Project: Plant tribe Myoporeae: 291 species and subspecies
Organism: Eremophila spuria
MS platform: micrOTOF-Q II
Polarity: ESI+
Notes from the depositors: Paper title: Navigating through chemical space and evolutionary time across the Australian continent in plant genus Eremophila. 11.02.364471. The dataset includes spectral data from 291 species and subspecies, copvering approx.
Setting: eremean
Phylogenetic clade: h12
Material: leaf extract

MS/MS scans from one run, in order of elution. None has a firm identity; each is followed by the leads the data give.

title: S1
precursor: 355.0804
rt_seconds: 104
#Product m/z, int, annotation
117.0335, 3, 
133.0292, 2, 
135.0453, 6, C8H7O2+
145.0281, 12, C9H5O2+
163.0388, 100, C9H7O3+ loss of C8H9NaO4
163.1193, 3, 
164.0423, 13, 
165.0428, 2, 
//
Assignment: C17H16NaO7+; most likely C17H16O7 as [M+Na]+. No structure assigned. Estimated probability 0.72.
Chance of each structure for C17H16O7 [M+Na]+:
- O=C(C=Cc1ccc(O)c(O)c1)OCC(O)c1ccc(O)c(O)c1 (in silico) 0.14
- something else 0.86

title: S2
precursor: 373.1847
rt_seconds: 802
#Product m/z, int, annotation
69.0720, 12, 
109.0976, 15, 
123.1187, 11, 
137.0579, 10, C8H9O2+
171.0823, 7, 
179.0685, 7, C10H11O3+ loss of C12H18S
187.1095, 45, C13H15O+ loss of C9H14O2S
189.0887, 11, C12H13O2+ loss of C10H16OS
195.1140, 9, 
197.0952, 8, C14H13O+ loss of C8H16O2S
201.0892, 24, C13H13O2+ loss of C9H16OS
213.1243, 10, 
215.1072, 100, 
216.1102, 16, 
223.1110, 8, C16H15O+ loss of C6H14O2S
227.1129, 17, 
228.1200, 6, 
229.1240, 7, 
239.1139, 11, 
241.1238, 23, 
241.1752, 7, 
246.1241, 7, 
255.1389, 11, 
257.1148, 8, C16H17O3+ loss of C6H12S
257.1505, 13, C17H21O2+ loss of C5H8OS
279.1673, 7, 
297.1854, 35, 
315.1887, 15, 
//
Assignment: Ion formula probably C22H29O3S+. Estimated probability 0.58.
Chance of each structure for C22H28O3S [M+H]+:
- CC(=O)Oc1ccc2c(c1)CCC1C2CCC2(C)C(SC(C)=O)CCC12 0.38
- something else 0.62

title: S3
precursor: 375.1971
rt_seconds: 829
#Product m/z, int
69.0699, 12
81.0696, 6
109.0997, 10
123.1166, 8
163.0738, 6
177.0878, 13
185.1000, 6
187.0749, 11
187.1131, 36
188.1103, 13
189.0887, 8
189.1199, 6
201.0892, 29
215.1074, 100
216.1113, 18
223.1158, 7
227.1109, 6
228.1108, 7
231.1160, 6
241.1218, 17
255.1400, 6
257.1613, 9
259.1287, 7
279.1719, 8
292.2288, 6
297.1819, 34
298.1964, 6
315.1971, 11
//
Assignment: Probably not a sample metabolite as such: calcium adduct ion, CaC18H34NO3Na+. Estimated probability 0.58.

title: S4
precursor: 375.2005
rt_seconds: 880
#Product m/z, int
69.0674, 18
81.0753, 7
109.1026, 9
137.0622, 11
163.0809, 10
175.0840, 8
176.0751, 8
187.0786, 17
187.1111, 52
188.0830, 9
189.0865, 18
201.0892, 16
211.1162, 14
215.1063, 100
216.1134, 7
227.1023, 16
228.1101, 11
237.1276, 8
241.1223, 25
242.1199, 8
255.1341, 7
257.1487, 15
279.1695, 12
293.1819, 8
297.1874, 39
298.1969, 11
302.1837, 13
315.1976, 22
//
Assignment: Probably not a sample metabolite as such: calcium adduct ion, CaC18H34NO3Na+. Estimated probability 0.58.

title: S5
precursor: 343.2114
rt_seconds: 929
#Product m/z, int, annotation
69.0695, 39, C5H9+
81.0690, 12, C6H9+
83.0846, 7, C6H11+
95.0843, 8, C7H11+
109.1009, 18, C8H13+
121.0644, 10, C8H9O+
123.1164, 12, C9H15+
131.0862, 5, C10H11+
145.0634, 6, C10H9O+ loss of C8H22O5
145.1023, 6, C11H13+ loss of C7H18O6
147.0791, 13, C10H11O+ loss of C8H20O5
159.0803, 100, C11H11O+ loss of C7H20O5
160.0854, 11, 
161.0960, 12, C11H13O+ loss of C7H18O5
171.0809, 72, C12H11O+ loss of C6H20O5
172.0841, 15, 
173.0950, 82, C12H13O+ loss of C6H18O5
174.0990, 11, 
175.1103, 10, C12H15O+ loss of C6H16O5
185.0955, 35, C13H13O+ loss of C5H18O5
186.1032, 5, 
187.1123, 13, C13H15O+ loss of C5H16O5
199.1113, 30, 
201.1283, 15, 
213.1273, 20, C15H17O+ loss of C3H14O5
227.1423, 24, C16H19O+ loss of C2H12O5
241.1600, 7, C17H21O+ loss of CH10O5
283.2054, 17, 
//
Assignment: Ion formula probably C18H31O6+. The call may need more than this one scan. Estimated probability 0.52.

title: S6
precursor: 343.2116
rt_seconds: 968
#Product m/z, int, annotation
69.0692, 38, C5H9+
81.0682, 22, C6H9+
83.0854, 9, C6H11+
95.0853, 11, C7H11+
109.1016, 24, C8H13+
121.0642, 14, C8H9O+
123.1168, 16, C9H15+
145.0645, 7, C10H9O+ loss of C8H22O5
145.1005, 8, C11H13+ loss of C7H18O6
147.0799, 21, C10H11O+ loss of C8H20O5
159.0804, 88, C11H11O+ loss of C7H20O5
160.0841, 14, 
161.0954, 19, C11H13O+ loss of C7H18O5
171.0793, 76, C12H11O+ loss of C6H20O5
172.0855, 12, 
173.0948, 100, C12H13O+ loss of C6H18O5
174.1000, 8, 
175.1119, 13, C12H15O+ loss of C6H16O5
185.0948, 46, C13H13O+ loss of C5H18O5
186.0994, 9, 
187.1101, 22, C13H15O+ loss of C5H16O5
199.1120, 37, 
201.1262, 22, 
213.1278, 30, C15H17O+ loss of C3H14O5
227.1440, 28, C16H19O+ loss of C2H12O5
228.1460, 8, 
241.1590, 14, C17H21O+ loss of CH10O5
283.2064, 20, 
//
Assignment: Ion formula probably C18H31O6+. The call may need more than this one scan. Estimated probability 0.53.

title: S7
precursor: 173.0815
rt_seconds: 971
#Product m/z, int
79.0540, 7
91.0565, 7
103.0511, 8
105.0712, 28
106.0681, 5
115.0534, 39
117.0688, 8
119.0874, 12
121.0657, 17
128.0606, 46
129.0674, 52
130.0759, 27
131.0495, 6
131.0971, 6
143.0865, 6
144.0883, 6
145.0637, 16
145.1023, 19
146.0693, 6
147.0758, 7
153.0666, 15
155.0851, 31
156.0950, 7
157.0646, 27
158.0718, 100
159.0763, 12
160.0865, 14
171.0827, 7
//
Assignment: Ion formula probably C9H9N4+. The call may need more than this one scan. Some main peaks are unassigned, so the spectrum may be mixed.

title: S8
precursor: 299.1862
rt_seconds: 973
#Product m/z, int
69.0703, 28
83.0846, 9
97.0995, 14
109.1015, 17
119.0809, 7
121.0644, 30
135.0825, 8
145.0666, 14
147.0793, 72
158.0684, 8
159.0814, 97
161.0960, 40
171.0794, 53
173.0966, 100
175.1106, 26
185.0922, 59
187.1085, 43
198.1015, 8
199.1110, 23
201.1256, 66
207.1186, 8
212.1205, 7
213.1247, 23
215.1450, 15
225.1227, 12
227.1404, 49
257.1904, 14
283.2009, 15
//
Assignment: Probably not a sample metabolite as such: calcium adduct ion, CaC13H32O3Na+. Estimated probability 0.51.

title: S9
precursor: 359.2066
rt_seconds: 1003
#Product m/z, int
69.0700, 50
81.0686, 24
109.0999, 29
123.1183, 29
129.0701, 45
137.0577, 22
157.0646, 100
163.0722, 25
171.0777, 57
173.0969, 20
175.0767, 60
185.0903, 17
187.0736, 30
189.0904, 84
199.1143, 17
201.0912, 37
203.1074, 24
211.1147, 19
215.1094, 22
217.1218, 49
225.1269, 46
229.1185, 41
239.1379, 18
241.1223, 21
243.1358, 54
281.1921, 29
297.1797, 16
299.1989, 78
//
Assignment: Probably not a sample metabolite as such: calcium adduct ion, CaC17H35O5+. Estimated probability 0.51.

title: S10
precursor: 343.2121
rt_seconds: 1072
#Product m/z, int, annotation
69.0699, 30, C5H9+
81.0694, 12, C6H9+
83.0847, 5, C6H11+
95.0848, 15, C7H11+
109.1011, 22, C8H13+
121.0637, 10, C8H9O+
123.1159, 12, C9H15+
131.0840, 9, C10H11+
145.0652, 9, C10H9O+ loss of C8H22O5
147.0788, 13, C10H11O+ loss of C8H20O5
159.0807, 100, C11H11O+ loss of C7H20O5
160.0834, 17, 
161.0965, 11, C11H13O+ loss of C7H18O5
171.0805, 62, C12H11O+ loss of C6H20O5
172.0869, 9, 
173.0961, 78, C12H13O+ loss of C6H18O5
174.0987, 14, 
175.1106, 8, C12H15O+ loss of C6H16O5
185.0953, 40, C13H13O+ loss of C5H18O5
187.1120, 18, C13H15O+ loss of C5H16O5
199.1103, 27, 
201.1272, 19, 
213.1266, 21, C15H17O+ loss of C3H14O5
214.1329, 6, 
227.1424, 23, C16H19O+ loss of C2H12O5
228.1459, 5, 
241.1581, 8, C17H21O+ loss of CH10O5
283.2081, 13, 
//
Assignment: Ion formula probably C18H31O6+. The call may need more than this one scan. Estimated probability 0.51.
